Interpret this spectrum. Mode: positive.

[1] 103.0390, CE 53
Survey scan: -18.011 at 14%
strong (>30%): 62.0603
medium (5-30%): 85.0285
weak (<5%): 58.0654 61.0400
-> C4H7O3+; most likely C4H6O3 as [M+H]+. No structure assigned. Much of the strong signal is not assigned to this ion. Elutes at 10.5 min.

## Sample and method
Source: Mus musculus
MS platform: Thermo Q Exactive Orbitrap
Material: duodenum intestinal content
Dose: 3 µg per mouse
Treatment: intracerebroventricular leptin
Time: 4 h after injection
Sample: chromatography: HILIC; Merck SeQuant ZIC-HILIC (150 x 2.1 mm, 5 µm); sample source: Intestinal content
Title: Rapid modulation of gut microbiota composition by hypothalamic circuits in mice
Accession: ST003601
